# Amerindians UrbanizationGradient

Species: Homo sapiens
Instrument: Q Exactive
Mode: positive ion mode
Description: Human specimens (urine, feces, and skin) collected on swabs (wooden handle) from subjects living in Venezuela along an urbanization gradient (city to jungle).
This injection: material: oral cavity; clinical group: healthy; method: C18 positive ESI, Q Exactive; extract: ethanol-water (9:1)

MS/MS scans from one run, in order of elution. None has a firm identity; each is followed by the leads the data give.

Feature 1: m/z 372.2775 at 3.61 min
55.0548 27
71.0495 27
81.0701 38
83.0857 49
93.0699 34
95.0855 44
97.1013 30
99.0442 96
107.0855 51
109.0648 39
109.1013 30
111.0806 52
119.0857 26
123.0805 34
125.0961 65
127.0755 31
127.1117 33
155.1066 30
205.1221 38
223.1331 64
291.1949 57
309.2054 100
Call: By mass alone: 119.0857 C9H11+, 111.0806 C7H11O+, 109.1013 C8H13+, 107.0855 C8H11+, 97.1013 C7H13+, 95.0855 C7H11+, 93.0699 C7H9+, 83.0857 C6H11+, 81.0701 C6H9+, 71.0495 C4H7O+, 55.0548 C4H7+.

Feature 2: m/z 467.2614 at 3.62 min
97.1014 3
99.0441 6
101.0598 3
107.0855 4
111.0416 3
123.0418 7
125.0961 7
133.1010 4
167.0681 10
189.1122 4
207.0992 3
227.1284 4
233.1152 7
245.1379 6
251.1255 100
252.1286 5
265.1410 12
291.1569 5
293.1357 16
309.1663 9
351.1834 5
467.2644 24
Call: Tentative formulas, best first: C23H40NaO8+ 0.13.

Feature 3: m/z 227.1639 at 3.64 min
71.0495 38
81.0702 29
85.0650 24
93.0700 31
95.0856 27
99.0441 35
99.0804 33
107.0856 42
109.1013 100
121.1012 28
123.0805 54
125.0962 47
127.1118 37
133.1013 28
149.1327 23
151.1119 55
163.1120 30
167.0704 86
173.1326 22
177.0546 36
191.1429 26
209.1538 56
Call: C13H23O3+; most likely C13H22O3 as [M+H]+. No structure assigned. Confidence 0.86.
Peak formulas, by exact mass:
209.1538 C13H21O2+ (H2O lost)
191.1429 C13H19O+ (2 H2O lost)
173.1326 C13H17+ (3 H2O lost)
163.1120 C11H15O+ (C2H8O2 lost)
151.1119 C10H15O+ (C3H8O2 lost)
149.1327 C11H17+ (C2H6O3 lost)
127.1118 C8H15O+
109.1013 C8H13+
107.0856 C8H11+
99.0804 C6H11O+
99.0441 C5H7O2+
95.0856 C7H11+
93.0700 C7H9+
85.0650 C5H9O+
81.0702 C6H9+
71.0495 C4H7O+
Structure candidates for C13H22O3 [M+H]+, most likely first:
6,6-dimethyl-2,5,10-undecanetrione, CC(=O)CCCC(C)(C)C(=O)CCC(C)=O, p=19%
something else, p=81%

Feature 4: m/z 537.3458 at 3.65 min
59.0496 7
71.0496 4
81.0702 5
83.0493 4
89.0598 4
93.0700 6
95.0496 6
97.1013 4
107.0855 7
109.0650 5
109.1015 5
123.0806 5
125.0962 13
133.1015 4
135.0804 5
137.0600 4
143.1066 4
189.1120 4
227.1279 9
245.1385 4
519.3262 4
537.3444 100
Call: Tentative composition C30H49O8+. This scan alone may not settle the call. Confidence 0.76.
Peak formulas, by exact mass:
537.3444 C30H49O8+ (precursor)
245.1385 C12H21O5+
227.1279 C12H19O4+
189.1120 C9H17O4+
143.1066 C8H15O2+
137.0600 C8H9O2+
135.0804 C9H11O+
109.1015 C8H13+
109.0650 C7H9O+
107.0855 C8H11+
97.1013 C7H13+
95.0496 C6H7O+
93.0700 C7H9+
83.0493 C5H7O+
81.0702 C6H9+
71.0496 C4H7O+
59.0496 C3H7O+

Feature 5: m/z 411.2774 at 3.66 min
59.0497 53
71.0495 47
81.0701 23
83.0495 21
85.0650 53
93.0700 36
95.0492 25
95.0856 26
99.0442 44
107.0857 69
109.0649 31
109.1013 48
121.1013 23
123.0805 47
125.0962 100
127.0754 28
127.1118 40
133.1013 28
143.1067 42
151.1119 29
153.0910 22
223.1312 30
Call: By mass alone: 151.1119 C10H15O+, 109.1013 C8H13+, 107.0857 C8H11+, 95.0856 C7H11+, 93.0700 C7H9+, 85.0650 C5H9O+, 83.0495 C5H7O+, 81.0701 C6H9+, 71.0495 C4H7O+, 59.0497 C3H7O+.

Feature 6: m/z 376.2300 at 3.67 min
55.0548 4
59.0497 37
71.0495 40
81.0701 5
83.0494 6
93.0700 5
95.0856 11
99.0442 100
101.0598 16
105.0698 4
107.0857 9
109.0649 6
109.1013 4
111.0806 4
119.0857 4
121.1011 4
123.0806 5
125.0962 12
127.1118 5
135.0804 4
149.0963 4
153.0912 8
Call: Tentative formulas, best first: C22H34NO2S+ 0.52; C16H35NNaO7+ 0.48. Top candidate: [M+H]+ of C22H33NO2S. Assuming C22H34NO2S+: assigned ions: 153.0912 C9H13O2+, 135.0804 C9H11O+, 127.1118 C8H15O+, 109.1013 C8H13+, 109.0649 C7H9O+, 107.0857 C8H11+, 101.0598 C5H9O2+, 99.0442 C5H7O2+, 95.0856 C7H11+, 93.0700 C7H9+, 83.0494 C5H7O+, 81.0701 C6H9+, 71.0495 C4H7O+, 59.0497 C3H7O+.

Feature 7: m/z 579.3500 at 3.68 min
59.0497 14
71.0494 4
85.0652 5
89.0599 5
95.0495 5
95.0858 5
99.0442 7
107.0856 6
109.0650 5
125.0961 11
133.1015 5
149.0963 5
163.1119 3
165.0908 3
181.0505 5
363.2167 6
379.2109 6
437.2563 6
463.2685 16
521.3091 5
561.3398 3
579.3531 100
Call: Tentative composition C32H51O9+. Another ion of the same compound would help confirm this. Confidence 0.66.
Peak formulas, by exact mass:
579.3531 C32H51O9+ (precursor)
561.3398 C32H49O8+ (H2O lost)
521.3091 C29H45O8+ (C3H6O lost)
463.2685 C26H39O7+
437.2563 C24H37O7+
379.2109 C21H31O6+
363.2167 C21H31O5+
181.0505 C9H9O4+
165.0908 C10H13O2+
163.1119 C11H15O+
149.0963 C10H13O+
109.0650 C7H9O+
107.0856 C8H11+
99.0442 C5H7O2+
95.0858 C7H11+
95.0495 C6H7O+
85.0652 C5H9O+
71.0494 C4H7O+
59.0497 C3H7O+

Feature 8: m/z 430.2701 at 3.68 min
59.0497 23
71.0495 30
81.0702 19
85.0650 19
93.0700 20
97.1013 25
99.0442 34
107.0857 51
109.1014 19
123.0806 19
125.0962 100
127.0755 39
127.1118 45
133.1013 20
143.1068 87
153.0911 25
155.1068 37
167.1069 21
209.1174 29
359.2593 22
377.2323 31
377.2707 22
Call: Tentative composition C24H36N3O4+. This scan alone may not settle the call. Confidence 0.82.
Peak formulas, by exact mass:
377.2323 C20H31N3O4+•
359.2593 C23H35O3+ (CHN3O lost)
209.1174 C12H17O3+
167.1069 C10H15O2+
155.1068 C9H15O2+
153.0911 C9H13O2+
143.1068 C8H15O2+
127.1118 C8H15O+
127.0755 C7H11O2+
109.1014 C8H13+
107.0857 C8H11+
99.0442 C5H7O2+
97.1013 C7H13+
93.0700 C7H9+
85.0650 C5H9O+
81.0702 C6H9+
71.0495 C4H7O+
59.0497 C3H7O+
